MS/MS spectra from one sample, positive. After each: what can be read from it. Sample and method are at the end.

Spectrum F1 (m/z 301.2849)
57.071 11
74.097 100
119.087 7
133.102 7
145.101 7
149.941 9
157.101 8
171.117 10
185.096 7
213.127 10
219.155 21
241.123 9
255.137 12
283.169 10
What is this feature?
Ion formula probably C17H37N2O2+. A better scan would help confirm this. Estimated probability 0.80. RT = 447 s

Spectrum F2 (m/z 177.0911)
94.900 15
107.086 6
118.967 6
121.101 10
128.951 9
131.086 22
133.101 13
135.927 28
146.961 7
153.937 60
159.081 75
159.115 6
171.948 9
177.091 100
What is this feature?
Precursor loses H2O to 159.081, CO2 to 133.101, CH2O2 to 131.086. C11H13O2+; most likely C11H12O2 as [M+H]+. No structure assigned. RT = 442 s

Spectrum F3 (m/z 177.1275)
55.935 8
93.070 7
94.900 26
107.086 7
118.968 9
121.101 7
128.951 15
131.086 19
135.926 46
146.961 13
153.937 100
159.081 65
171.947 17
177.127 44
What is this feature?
Precursor loses C2H6O to 131.086. C12H17O+; most likely C12H16O as [M+H]+. No structure assigned. Some main peaks are unassigned, so the spectrum may be mixed. RT = 455 s

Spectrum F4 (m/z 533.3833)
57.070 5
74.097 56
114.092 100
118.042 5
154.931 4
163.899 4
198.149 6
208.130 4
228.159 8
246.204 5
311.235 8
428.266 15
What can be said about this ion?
Low-mass fragments fit 114.092 C6H12NO+, 74.097 C4H12N+, 57.070 C4H9+. Formula: undetermined. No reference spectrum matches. RT = 437 s

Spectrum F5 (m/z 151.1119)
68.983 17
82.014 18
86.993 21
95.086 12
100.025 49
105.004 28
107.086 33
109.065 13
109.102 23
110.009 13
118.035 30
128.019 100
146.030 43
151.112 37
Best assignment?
Precursor loses C2H2O to 109.102, C3H6 to 109.065. The ion is C10H15O+. Some main peaks are unassigned, so the spectrum may be mixed. RT = 446 s

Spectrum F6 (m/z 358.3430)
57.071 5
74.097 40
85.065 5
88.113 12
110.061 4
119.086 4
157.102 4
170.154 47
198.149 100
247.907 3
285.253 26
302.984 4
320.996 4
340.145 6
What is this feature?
Low-mass fragments fit 170.154 C10H20NO+, 88.113 C5H14N+, 85.065 C5H9O+, 74.097 C4H12N+. Formula candidates: C20H44N3O2+ (score 0.36, explains 46%). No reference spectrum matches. RT = 451 s

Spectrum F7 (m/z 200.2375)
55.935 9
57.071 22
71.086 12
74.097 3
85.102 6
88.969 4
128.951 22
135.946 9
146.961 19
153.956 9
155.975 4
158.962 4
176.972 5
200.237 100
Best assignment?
The ion is C13H30N+. RT = 450 s

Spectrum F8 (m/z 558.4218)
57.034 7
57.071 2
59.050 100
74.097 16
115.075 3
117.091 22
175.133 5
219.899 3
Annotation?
[M+NH4]+ of C27H56O10, probably PPG (9), CC(O)COC(C)COC(C)COC(C)COC(C)COC(C)COC(C)COC(C)COC(C)CO. Class: Organooxygen compounds. Estimated probability 0.86. RT = 458 s.
Candidates for C27H56O10 [M+NH4]+, with the chance of each: 86% PPG (9), CC(O)COC(C)COC(C)COC(C)COC(C)COC(C)COC(C)COC(C)COC(C)CO | 14% other

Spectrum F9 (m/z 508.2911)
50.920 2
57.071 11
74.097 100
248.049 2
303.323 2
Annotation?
Ion formula probably C27H42NO8+. A better scan would help confirm this. Estimated probability 0.73. RT = 445 s

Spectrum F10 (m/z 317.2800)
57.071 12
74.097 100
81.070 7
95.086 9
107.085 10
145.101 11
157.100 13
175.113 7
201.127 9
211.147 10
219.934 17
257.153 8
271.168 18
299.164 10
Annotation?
Ion formula probably C17H37N2O3+. A better scan would help confirm this. Estimated probability 0.77. RT = 458 s

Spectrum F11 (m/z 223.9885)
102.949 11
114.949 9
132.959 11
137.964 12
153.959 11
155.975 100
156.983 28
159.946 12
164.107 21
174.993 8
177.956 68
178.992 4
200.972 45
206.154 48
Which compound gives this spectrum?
Reads as inorganic or metal-containing ion. Estimated probability 0.80. RT = 447 s

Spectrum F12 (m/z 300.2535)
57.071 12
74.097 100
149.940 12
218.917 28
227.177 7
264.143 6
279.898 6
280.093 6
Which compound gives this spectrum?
The ion is C17H34NO3+. A better scan would help confirm this. Estimated probability 0.96. RT = 450 s

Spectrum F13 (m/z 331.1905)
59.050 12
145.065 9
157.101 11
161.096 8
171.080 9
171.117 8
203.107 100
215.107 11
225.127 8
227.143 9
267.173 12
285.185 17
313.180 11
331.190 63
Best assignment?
Precursor loses H2O to 313.180, CH2O2 to 285.185. [M+H]+ of C20H26O4, probably 15-Hydroxy-7-oxodehydroabietic acid, CC(C)(O)c1ccc2c(c1)C(=O)CC1C(C)(C(=O)O)CCCC21C. Estimated probability 0.75. RT = 446 s.
Candidates for C20H26O4 [M+H]+, with the chance of each: 75% 15-Hydroxy-7-oxodehydroabietic acid, CC(C)(O)c1ccc2c(c1)C(=O)CC1C(C)(C(=O)O)CCCC21C | 25% other

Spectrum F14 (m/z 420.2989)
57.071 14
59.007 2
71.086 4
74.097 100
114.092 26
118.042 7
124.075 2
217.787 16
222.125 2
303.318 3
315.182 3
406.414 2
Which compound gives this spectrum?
Low-mass fragments fit 114.092 C6H12NO+, 74.097 C4H12N+. Formula: undetermined. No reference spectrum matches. RT = 443 s

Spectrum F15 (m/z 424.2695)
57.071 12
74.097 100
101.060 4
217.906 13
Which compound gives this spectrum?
Ion formula probably C23H38NO6+. Estimated probability 0.56. RT = 446 s

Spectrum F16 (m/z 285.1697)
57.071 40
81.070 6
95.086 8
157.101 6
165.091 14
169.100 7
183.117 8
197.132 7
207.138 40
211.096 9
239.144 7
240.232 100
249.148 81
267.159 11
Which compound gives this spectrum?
Precursor loses H2O to 267.159, 2 H2O to 249.148. C15H25O5+; most likely C15H24O5 as [M+H]+. No structure assigned. Estimated probability 0.80. RT = 441 s

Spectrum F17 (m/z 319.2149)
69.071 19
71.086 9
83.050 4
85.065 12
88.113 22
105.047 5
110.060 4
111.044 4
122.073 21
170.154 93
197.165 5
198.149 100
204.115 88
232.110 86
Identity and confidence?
Low-mass fragments fit 170.154 C10H20NO+, 88.113 C5H14N+, 85.065 C5H9O+, 71.086 C5H11+, 69.071 C5H9+. Formula: undetermined. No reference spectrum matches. RT = 448 s

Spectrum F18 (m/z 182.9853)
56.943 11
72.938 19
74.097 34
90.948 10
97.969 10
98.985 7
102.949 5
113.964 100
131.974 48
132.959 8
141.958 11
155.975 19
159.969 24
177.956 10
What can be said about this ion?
Reads as inorganic or metal-containing ion. Estimated probability 0.80. RT = 435 s

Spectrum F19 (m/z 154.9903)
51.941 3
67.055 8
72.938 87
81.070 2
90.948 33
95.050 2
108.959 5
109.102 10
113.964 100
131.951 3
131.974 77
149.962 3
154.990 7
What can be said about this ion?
Reads as inorganic or metal-containing ion. Estimated probability 0.80. RT = 442 s

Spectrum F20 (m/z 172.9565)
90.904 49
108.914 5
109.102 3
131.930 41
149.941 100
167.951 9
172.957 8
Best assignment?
Reads as inorganic or metal-containing ion. Estimated probability 0.80. RT = 451 s

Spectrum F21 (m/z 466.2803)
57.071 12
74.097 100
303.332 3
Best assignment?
Low-mass fragments fit 74.097 C4H12N+, 57.071 C4H9+. Formula candidates: C25H40NO7+ (score 0.61, explains 78%). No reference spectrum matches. RT = 439 s

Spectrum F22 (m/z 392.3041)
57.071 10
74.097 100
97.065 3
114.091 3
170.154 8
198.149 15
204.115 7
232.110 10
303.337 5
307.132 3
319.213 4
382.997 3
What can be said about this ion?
Low-mass fragments fit 170.154 C10H20NO+, 74.097 C4H12N+, 57.071 C4H9+. Formula: undetermined. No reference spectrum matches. RT = 449 s

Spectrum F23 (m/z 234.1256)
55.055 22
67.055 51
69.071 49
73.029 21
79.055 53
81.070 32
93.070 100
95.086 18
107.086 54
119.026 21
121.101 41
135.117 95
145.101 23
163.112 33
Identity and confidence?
Ion formula probably C12H21KNO+. Another ion of the same compound would help confirm this. Estimated probability 0.51. RT = 455 s

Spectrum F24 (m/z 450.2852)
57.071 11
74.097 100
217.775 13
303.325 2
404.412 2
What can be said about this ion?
Low-mass fragments fit 74.097 C4H12N+, 57.071 C4H9+. Formula candidates: C25H40NO6+ (score 0.59, explains 63%). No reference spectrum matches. RT = 435 s

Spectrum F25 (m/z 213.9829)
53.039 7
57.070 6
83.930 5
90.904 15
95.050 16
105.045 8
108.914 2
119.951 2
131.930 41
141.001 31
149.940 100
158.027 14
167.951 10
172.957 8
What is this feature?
Reads as inorganic or metal-containing ion. A better scan would help confirm this. Estimated probability 0.78. RT = 456 s

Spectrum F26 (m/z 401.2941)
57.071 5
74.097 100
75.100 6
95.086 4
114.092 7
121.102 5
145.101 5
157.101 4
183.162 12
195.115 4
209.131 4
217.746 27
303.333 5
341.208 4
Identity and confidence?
Low-mass fragments fit 114.092 C6H12NO+, 74.097 C4H12N+. Formula: undetermined. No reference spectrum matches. RT = 434 s

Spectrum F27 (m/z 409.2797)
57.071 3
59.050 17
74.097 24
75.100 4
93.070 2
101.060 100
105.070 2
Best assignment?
Ion formula probably C20H41O8+. Estimated probability 0.73. RT = 432 s

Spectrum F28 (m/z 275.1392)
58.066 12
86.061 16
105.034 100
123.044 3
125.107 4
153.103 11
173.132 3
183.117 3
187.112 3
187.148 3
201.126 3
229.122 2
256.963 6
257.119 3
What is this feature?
Ion formula probably C15H19N2O3+. Another ion of the same compound would help confirm this. Estimated probability 0.83. RT = 451 s

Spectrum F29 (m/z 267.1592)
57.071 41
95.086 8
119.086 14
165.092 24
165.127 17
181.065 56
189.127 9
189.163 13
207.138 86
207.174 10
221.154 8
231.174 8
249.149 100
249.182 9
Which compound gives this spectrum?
Precursor loses H2O to 249.149, C2H4O2 to 207.138. C15H23O4+; most likely C15H22O4 as [M+H]+. No structure assigned. Estimated probability 0.73. RT = 441 s

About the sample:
Source given for the study: environmental samples
Instrument: Q Exactive
Preparation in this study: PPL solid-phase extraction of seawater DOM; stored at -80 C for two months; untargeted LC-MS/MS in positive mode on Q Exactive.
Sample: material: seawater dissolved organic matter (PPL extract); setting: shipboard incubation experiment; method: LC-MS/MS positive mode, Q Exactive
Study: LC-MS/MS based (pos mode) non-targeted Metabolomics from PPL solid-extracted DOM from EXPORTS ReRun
